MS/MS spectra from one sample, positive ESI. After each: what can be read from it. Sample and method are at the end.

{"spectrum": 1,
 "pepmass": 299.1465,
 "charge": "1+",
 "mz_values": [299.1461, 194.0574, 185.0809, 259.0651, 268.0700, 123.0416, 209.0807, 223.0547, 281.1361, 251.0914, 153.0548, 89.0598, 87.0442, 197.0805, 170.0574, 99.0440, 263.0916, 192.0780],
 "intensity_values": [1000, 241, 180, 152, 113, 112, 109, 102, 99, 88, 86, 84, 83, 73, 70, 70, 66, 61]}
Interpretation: The ion is C13H24NaO6+. This scan alone may not settle the call. Observed at 1.7 min.

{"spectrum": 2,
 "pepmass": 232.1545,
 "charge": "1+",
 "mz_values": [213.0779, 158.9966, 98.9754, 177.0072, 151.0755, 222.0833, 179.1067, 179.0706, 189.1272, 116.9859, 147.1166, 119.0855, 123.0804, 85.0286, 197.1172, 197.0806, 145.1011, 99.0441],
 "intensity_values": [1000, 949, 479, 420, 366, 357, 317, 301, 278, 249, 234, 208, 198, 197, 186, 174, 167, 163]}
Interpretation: Likely formula C11H18O4 ([M+NH4]+, ion C11H22NO4+). Some main peaks are unassigned, so the spectrum may be mixed. Observed at 1.8 min.

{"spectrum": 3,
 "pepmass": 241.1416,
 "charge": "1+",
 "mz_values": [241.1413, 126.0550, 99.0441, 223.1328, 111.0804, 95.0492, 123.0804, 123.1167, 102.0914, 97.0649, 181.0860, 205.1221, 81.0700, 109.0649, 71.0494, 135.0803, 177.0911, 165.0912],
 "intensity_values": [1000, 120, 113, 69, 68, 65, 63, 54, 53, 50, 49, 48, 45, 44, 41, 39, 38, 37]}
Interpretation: Ion formula probably C11H22NaO4+. This ion alone may not settle the call. Observed at 1.8 min.
Peak formulas, by exact mass: 241.1413 C11H22NaO4+ (precursor); 135.0803 C9H11O+; 123.1167 C9H15+; 123.0804 C8H11O+; 111.0804 C7H11O+; 109.0649 C7H9O+; 99.0441 C5H7O2+; 97.0649 C6H9O+; 95.0492 C6H7O+; 81.0700 C6H9+; 71.0494 C4H7O+

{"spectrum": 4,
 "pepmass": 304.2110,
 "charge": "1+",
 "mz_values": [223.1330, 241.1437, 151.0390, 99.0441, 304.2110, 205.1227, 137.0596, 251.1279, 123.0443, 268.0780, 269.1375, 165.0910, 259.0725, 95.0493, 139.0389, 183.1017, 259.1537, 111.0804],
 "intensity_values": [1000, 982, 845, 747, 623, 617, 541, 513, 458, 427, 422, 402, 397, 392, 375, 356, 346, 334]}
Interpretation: Ion formula probably C15H30NO5+. This ion alone may not settle the call. Observed at 1.8 min.
Peak formulas, by exact mass: 304.2110 C15H30NO5+ (precursor); 259.1537 C13H23O5+ (C2H7N lost); 241.1437 C13H21O4+ (C2H9NO lost); 223.1330 C13H19O3+ (C2H11NO2 lost); 205.1227 C13H17O2+ (C2H13NO3 lost); 165.0910 C10H13O2+; 151.0390 C8H7O3+; 139.0389 C7H7O3+; 137.0596 C8H9O2+; 123.0443 C7H7O2+; 111.0804 C7H11O+; 99.0441 C5H7O2+; 95.0493 C6H7O+

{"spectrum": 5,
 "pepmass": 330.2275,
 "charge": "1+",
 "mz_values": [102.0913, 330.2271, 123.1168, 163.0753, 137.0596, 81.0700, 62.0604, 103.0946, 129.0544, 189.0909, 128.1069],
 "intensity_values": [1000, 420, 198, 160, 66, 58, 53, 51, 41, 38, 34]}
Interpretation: Ion formula probably C17H32NO5+. This scan alone may not settle the call. Observed at 2.0 min.
Peak formulas, by exact mass: 330.2271 C17H32NO5+ (precursor); 163.0753 C10H11O2+; 137.0596 C8H9O2+; 129.0544 C6H9O3+; 123.1168 C9H15+; 102.0913 C5H12NO+; 81.0700 C6H9+; 62.0604 C2H8NO+

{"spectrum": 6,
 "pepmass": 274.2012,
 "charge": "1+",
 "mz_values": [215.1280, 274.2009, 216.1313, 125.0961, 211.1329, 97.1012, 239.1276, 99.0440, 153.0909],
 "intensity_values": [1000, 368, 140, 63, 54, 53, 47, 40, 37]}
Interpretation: Likely formula C14H28NO4 ([M]+, ion C14H28NO4+). Observed at 2.0 min.
Peak formulas, by exact mass: 274.2009 C14H28NO4+ (precursor); 215.1280 C11H19O4+ (C3H9N lost); 211.1329 C12H19O3+ (C2H9NO lost); 125.0961 C8H13O+; 97.1012 C7H13+
Structure candidates for C14H28NO4 [M]+, most likely first: 2-(8-carboxyoctanoyloxy)ethyl-trimethylazanium, C[N+](C)(C)CCOC(=O)CCCCCCCC(=O)O (in silico) 11%; something else 89%

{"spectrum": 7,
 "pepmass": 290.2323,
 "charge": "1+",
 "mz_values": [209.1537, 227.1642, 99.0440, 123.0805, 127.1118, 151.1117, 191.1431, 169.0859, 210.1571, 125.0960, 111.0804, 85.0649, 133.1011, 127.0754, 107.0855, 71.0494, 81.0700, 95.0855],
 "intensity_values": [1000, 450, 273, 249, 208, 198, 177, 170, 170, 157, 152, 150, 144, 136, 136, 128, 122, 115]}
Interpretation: Likely formula C15H28O4 ([M+NH4]+, ion C15H32NO4+). Observed at 2.1 min.
Peak formulas, by exact mass: 227.1642 C13H23O3+ (C2H9NO lost); 209.1537 C13H21O2+ (C2H11NO2 lost); 191.1431 C13H19O+ (C2H13NO3 lost); 151.1117 C10H15O+; 133.1011 C10H13+; 127.1118 C8H15O+; 127.0754 C7H11O2+; 125.0960 C8H13O+; 123.0805 C8H11O+; 111.0804 C7H11O+; 107.0855 C8H11+; 99.0440 C5H7O2+; 95.0855 C7H11+; 85.0649 C5H9O+; 81.0700 C6H9+; 71.0494 C4H7O+

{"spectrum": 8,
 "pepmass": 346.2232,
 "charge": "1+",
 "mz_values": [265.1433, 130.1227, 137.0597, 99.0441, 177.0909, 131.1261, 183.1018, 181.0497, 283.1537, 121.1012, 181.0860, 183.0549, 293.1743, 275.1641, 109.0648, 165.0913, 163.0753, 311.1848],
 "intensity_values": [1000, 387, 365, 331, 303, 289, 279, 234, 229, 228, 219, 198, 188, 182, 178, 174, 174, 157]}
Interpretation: Ion formula probably C17H32NO6+. Observed at 2.1 min.
Peak formulas, by exact mass: 311.1848 C17H27O5+ (H2O + NH3 lost); 293.1743 C17H25O4+ (2 H2O + NH3 lost); 283.1537 C15H23O5+ (C2H9NO lost); 275.1641 C17H23O3+ (H9NO3 lost); 265.1433 C15H21O4+ (C2H11NO2 lost); 183.1018 C10H15O3+; 181.0860 C10H13O3+; 181.0497 C9H9O4+; 177.0909 C11H13O2+; 165.0913 C10H13O2+; 163.0753 C10H11O2+; 137.0597 C8H9O2+; 121.1012 C9H13+; 109.0648 C7H9O+; 99.0441 C5H7O2+

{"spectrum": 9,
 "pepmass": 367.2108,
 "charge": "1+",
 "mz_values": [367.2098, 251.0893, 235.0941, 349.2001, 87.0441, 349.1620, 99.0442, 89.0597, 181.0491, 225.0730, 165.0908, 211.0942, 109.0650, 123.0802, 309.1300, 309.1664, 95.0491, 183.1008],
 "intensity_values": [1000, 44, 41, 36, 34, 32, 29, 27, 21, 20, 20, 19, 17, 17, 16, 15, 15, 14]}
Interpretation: Likely formula C20H30O6 ([M+H]+, ion C20H31O6+). This scan alone may not settle the call. Observed at 2.1 min.
Peak formulas, by exact mass: 367.2098 C20H31O6+ (precursor); 349.2001 C20H29O5+ (H2O lost); 183.1008 C10H15O3+; 181.0491 C9H9O4+; 165.0908 C10H13O2+; 123.0802 C8H11O+; 109.0650 C7H9O+; 99.0442 C5H7O2+; 95.0491 C6H7O+; 89.0597 C4H9O2+; 87.0441 C4H7O2+

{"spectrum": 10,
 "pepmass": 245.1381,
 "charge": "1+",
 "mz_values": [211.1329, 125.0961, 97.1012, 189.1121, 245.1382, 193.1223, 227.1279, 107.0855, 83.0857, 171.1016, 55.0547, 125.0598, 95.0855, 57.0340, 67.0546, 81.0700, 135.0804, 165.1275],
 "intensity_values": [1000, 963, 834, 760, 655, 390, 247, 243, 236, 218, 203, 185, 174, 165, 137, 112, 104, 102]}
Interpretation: The ion is C12H21O5+. Observed at 2.2 min.
Peak formulas, by exact mass: 245.1382 C12H21O5+ (precursor); 227.1279 C12H19O4+ (H2O lost); 189.1121 C9H17O4+ (C3H4O lost); 171.1016 C9H15O3+ (C3H6O2 lost); 165.1275 C11H17O+ (CH4O4 lost); 135.0804 C9H11O+; 125.0961 C8H13O+; 125.0598 C7H9O2+; 107.0855 C8H11+; 97.1012 C7H13+; 95.0855 C7H11+; 83.0857 C6H11+; 81.0700 C6H9+; 67.0546 C5H7+; 57.0340 C3H5O+; 55.0547 C4H7+

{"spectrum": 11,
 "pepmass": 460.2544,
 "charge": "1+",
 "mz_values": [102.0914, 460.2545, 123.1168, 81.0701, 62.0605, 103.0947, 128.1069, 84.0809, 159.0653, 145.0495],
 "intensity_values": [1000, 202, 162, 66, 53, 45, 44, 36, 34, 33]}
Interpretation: Ion formula probably C22H38NO9+. This scan alone may not settle the call. Observed at 2.2 min.
Peak formulas, by exact mass: 460.2545 C22H38NO9+ (precursor); 128.1069 C7H14NO+; 123.1168 C9H15+; 102.0914 C5H12NO+; 81.0701 C6H9+; 62.0605 C2H8NO+
Structure candidates for C22H37NO9 [M+H]+, most likely first: COC(=O)CCC(=O)OC1CC(C)(C)N(CCOC(=O)CCC(=O)OCCO)C(C)(C)C1 (in silico) 11%; something else 89%

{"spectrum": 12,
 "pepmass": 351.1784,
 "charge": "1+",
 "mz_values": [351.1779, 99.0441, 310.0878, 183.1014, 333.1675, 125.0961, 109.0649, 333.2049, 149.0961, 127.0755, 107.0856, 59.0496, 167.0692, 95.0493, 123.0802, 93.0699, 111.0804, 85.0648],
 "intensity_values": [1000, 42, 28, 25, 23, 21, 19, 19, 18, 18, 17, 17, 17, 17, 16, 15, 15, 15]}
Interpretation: Ion formula probably C17H28NaO6+. Observed at 2.2 min.
Peak formulas, by exact mass: 351.1779 C17H28NaO6+ (precursor); 333.1675 C17H26NaO5+ (H2O lost); 183.1014 C10H15O3+; 149.0961 C10H13O+; 127.0755 C7H11O2+; 125.0961 C8H13O+; 123.0802 C8H11O+; 111.0804 C7H11O+; 109.0649 C7H9O+; 107.0856 C8H11+; 99.0441 C5H7O2+; 95.0493 C6H7O+; 93.0699 C7H9+; 85.0648 C5H9O+; 59.0496 C3H7O+

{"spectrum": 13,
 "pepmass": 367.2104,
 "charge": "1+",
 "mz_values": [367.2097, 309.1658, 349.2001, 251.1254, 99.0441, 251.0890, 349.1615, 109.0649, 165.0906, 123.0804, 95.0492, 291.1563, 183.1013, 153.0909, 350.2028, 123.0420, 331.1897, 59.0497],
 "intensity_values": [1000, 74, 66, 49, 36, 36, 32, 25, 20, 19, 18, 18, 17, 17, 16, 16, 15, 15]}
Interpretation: A weak lead: FA 18:2;O4, C18H32O6, [M+Na]+. Observed at 2.3 min.
Peak formulas, by exact mass: 367.2097 C18H32NaO6+ (precursor); 349.2001 C18H30NaO5+ (H2O lost); 309.1658 C15H26NaO5+ (C3H6O lost); 291.1563 C15H24NaO4+ (C3H8O2 lost); 251.1254 C12H20NaO4+; 251.0890 C11H16NaO5+; 183.1013 C10H15O3+; 165.0906 C10H13O2+; 153.0909 C9H13O2+; 123.0804 C8H11O+; 123.0420 C5H8NaO2+; 109.0649 C7H9O+; 99.0441 C5H7O2+; 95.0492 C6H7O+; 59.0497 C3H7O+

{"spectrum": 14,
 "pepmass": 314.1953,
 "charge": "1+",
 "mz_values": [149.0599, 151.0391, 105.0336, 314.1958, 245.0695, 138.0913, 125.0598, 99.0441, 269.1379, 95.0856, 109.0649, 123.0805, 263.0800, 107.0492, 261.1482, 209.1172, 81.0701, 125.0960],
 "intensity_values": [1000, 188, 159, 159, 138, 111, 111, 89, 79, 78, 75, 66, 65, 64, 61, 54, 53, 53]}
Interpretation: Ion formula probably C16H28NO5+. Observed at 2.3 min.
Peak formulas, by exact mass: 314.1958 C16H28NO5+ (precursor); 269.1379 C14H21O5+ (C2H7N lost); 261.1482 C16H21O3+ (2 H2O + NH3 lost); 209.1172 C12H17O3+; 151.0391 C8H7O3+; 149.0599 C9H9O2+; 125.0960 C8H13O+; 125.0598 C7H9O2+; 123.0805 C8H11O+; 109.0649 C7H9O+; 107.0492 C7H7O+; 105.0336 C7H5O+; 99.0441 C5H7O2+; 95.0856 C7H11+; 81.0701 C6H9+

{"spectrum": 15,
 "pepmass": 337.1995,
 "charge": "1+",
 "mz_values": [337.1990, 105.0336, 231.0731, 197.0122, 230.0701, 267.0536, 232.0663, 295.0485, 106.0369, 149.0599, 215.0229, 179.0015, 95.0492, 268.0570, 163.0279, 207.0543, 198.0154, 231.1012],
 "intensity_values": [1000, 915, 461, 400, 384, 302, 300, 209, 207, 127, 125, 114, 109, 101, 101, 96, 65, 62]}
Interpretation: Ion formula probably C19H29O5+. This scan alone may not settle the call. Some main peaks are unassigned, so the spectrum may be mixed. Observed at 2.4 min.

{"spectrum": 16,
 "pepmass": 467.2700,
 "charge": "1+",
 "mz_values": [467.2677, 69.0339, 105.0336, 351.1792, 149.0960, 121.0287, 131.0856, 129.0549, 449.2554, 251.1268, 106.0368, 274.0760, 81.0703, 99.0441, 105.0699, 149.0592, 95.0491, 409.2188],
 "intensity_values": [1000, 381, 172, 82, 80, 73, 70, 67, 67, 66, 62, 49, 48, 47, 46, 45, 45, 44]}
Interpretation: By mass alone: 131.0856 C10H11+, 129.0549 C6H9O3+, 105.0699 C8H9+, 81.0703 C6H9+, 69.0339 C4H5O+. Formula candidates: C19H39N4O9+ (score 0.14, explains 91%). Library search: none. Observed at 2.4 min.

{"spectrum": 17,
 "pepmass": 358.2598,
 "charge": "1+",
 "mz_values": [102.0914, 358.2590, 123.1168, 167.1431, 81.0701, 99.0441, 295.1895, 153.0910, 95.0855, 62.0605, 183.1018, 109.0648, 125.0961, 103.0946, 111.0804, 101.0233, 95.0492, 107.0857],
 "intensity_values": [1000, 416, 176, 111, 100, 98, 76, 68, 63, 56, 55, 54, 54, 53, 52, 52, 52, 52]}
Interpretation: Formula candidates: C19H36NO5+ (score 0.64, explains 96%). Under C19H36NO5+: assigned ions: 295.1895 C17H27O4+, 183.1018 C10H15O3+, 167.1431 C11H19O+, 153.0910 C9H13O2+, 125.0961 C8H13O+, 123.1168 C9H15+, 111.0804 C7H11O+, 109.0648 C7H9O+, 107.0857 C8H11+, 102.0914 C5H12NO+, 101.0233 C4H5O3+, 99.0441 C5H7O2+, 95.0855 C7H11+, 95.0492 C6H7O+, 81.0701 C6H9+, 62.0605 C2H8NO+. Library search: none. Observed at 2.5 min.

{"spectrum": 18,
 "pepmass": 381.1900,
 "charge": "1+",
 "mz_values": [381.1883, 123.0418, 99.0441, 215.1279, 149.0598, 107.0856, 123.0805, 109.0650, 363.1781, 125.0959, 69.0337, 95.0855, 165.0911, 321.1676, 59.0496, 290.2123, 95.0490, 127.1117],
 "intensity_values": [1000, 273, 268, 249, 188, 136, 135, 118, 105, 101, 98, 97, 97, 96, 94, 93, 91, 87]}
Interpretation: Losses from the precursor: C2H4O2 to 321.1676. By mass alone: 109.0650 C7H9O+, 107.0856 C8H11+, 95.0855 C7H11+, 69.0337 C4H5O+, 59.0496 C3H7O+. Formula candidates: C18H30NaO7+ (score 0.13, explains 96%). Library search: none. Observed at 2.6 min.

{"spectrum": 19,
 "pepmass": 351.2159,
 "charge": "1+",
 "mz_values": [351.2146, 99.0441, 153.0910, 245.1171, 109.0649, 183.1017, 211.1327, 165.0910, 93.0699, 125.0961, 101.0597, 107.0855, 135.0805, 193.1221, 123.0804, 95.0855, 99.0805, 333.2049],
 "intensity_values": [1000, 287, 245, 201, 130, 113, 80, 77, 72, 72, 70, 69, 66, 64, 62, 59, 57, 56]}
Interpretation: The ion is C20H31O5+. This scan alone may not settle the call. Observed at 2.6 min.
Peak formulas, by exact mass: 351.2146 C20H31O5+ (precursor); 333.2049 C20H29O4+ (H2O lost); 211.1327 C12H19O3+; 193.1221 C12H17O2+; 183.1017 C10H15O3+; 165.0910 C10H13O2+; 153.0910 C9H13O2+; 135.0805 C9H11O+; 125.0961 C8H13O+; 123.0804 C8H11O+; 109.0649 C7H9O+; 107.0855 C8H11+; 101.0597 C5H9O2+; 99.0805 C6H11O+; 99.0441 C5H7O2+; 95.0855 C7H11+; 93.0699 C7H9+

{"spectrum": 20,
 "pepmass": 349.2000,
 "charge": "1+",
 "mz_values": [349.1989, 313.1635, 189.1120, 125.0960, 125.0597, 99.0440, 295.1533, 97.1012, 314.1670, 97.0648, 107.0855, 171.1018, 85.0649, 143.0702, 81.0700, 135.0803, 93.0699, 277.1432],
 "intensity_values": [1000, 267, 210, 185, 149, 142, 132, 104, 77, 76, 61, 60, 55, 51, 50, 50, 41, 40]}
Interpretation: Ion formula probably C20H29O5+. This scan alone may not settle the call. Observed at 2.7 min.
Peak formulas, by exact mass: 349.1989 C20H29O5+ (precursor); 295.1533 C16H23O5+ (C4H6 lost); 277.1432 C16H21O4+ (C4H8O lost); 189.1120 C9H17O4+; 171.1018 C9H15O3+; 143.0702 C7H11O3+; 135.0803 C9H11O+; 125.0960 C8H13O+; 125.0597 C7H9O2+; 107.0855 C8H11+; 99.0440 C5H7O2+; 97.1012 C7H13+; 97.0648 C6H9O+; 93.0699 C7H9+; 85.0649 C5H9O+; 81.0700 C6H9+

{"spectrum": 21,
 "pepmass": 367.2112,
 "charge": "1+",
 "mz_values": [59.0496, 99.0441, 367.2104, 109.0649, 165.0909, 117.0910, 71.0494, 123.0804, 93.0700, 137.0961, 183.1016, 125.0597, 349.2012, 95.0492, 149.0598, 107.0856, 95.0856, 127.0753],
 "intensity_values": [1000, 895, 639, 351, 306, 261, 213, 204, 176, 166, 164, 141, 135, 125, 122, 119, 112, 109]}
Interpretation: The ion is C20H31O6+. This scan alone may not settle the call. Observed at 2.7 min.
Peak formulas, by exact mass: 367.2104 C20H31O6+ (precursor); 349.2012 C20H29O5+ (H2O lost); 183.1016 C10H15O3+; 165.0909 C10H13O2+; 149.0598 C9H9O2+; 137.0961 C9H13O+; 127.0753 C7H11O2+; 125.0597 C7H9O2+; 123.0804 C8H11O+; 117.0910 C6H13O2+; 109.0649 C7H9O+; 107.0856 C8H11+; 99.0441 C5H7O2+; 95.0856 C7H11+; 95.0492 C6H7O+; 93.0700 C7H9+; 71.0494 C4H7O+; 59.0496 C3H7O+

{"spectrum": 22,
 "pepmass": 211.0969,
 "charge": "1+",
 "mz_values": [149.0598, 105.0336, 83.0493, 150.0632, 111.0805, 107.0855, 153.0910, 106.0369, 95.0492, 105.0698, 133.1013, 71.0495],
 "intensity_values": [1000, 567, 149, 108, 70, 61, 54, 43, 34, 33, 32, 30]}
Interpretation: Tentatively 2-(2-Hydroxyethoxy)ethyl benzoate, O=C(OCCOCCO)c1ccccc1 or a related isomer (C11H14O4, [M+H]+). Likely class: Benzene and substituted derivatives. Observed at 2.7 min.
Peak formulas, by exact mass: 153.0910 C9H13O2+ (C2H2O2 lost); 149.0598 C9H9O2+ (C2H6O2 lost); 111.0805 C7H11O+; 107.0855 C8H11+; 105.0336 C7H5O+; 83.0493 C5H7O+
Structure candidates for C11H14O4 [M+H]+, most likely first: 2-(2-Hydroxyethoxy)ethyl benzoate, O=C(OCCOCCO)c1ccccc1 42%; something else 58%

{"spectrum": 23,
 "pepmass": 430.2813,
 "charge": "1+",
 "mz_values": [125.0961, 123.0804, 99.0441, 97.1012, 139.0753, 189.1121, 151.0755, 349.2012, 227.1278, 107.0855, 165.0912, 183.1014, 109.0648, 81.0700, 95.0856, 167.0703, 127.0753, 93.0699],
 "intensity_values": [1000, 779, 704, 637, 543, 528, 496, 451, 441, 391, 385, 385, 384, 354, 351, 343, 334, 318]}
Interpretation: Likely formula C22H36O7 ([M+NH4]+, ion C22H40NO7+). Observed at 2.7 min.
Peak formulas, by exact mass: 349.2012 C20H29O5+ (C2H11NO2 lost); 227.1278 C12H19O4+; 189.1121 C9H17O4+; 183.1014 C10H15O3+; 167.0703 C9H11O3+; 165.0912 C10H13O2+; 151.0755 C9H11O2+; 139.0753 C8H11O2+; 127.0753 C7H11O2+; 125.0961 C8H13O+; 123.0804 C8H11O+; 109.0648 C7H9O+; 107.0855 C8H11+; 99.0441 C5H7O2+; 97.1012 C7H13+; 95.0856 C7H11+; 93.0699 C7H9+; 81.0700 C6H9+

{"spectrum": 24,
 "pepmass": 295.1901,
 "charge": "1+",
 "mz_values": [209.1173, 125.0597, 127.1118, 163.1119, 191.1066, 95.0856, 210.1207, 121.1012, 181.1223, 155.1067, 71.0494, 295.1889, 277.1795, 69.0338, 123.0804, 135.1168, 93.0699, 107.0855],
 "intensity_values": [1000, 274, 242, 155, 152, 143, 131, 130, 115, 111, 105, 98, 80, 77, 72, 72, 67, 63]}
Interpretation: Likely formula C17H26O4 ([M+H]+, ion C17H27O4+). Observed at 2.8 min.
Peak formulas, by exact mass: 295.1889 C17H27O4+ (precursor); 277.1795 C17H25O3+ (H2O lost); 209.1173 C12H17O3+ (C5H10O lost); 191.1066 C12H15O2+; 181.1223 C11H17O2+; 163.1119 C11H15O+; 155.1067 C9H15O2+; 135.1168 C10H15+; 127.1118 C8H15O+; 125.0597 C7H9O2+; 123.0804 C8H11O+; 121.1012 C9H13+; 107.0855 C8H11+; 95.0856 C7H11+; 93.0699 C7H9+; 71.0494 C4H7O+; 69.0338 C4H5O+

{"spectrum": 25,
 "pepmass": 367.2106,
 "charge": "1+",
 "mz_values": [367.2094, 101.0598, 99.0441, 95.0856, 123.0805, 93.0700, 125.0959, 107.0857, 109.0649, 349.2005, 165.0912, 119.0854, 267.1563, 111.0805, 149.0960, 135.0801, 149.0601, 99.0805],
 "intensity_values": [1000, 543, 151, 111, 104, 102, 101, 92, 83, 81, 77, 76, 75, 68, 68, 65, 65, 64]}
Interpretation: Likely formula C20H30O6 ([M+H]+, ion C20H31O6+). This scan alone may not settle the call. Observed at 3.0 min.
Peak formulas, by exact mass: 367.2094 C20H31O6+ (precursor); 349.2005 C20H29O5+ (H2O lost); 165.0912 C10H13O2+; 149.0960 C10H13O+; 149.0601 C9H9O2+; 135.0801 C9H11O+; 125.0959 C8H13O+; 123.0805 C8H11O+; 119.0854 C9H11+; 111.0805 C7H11O+; 109.0649 C7H9O+; 107.0857 C8H11+; 101.0598 C5H9O2+; 99.0805 C6H11O+; 99.0441 C5H7O2+; 95.0856 C7H11+; 93.0700 C7H9+

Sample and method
Sample origin: Homo sapiens
MS platform: Q Exactive
Time: day 2
Extract: ethanol-water (9:1)
Material: arm skin swab
Method: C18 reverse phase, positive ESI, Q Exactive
Tags: SEED, untargeted metabolomics, fecal
Accession: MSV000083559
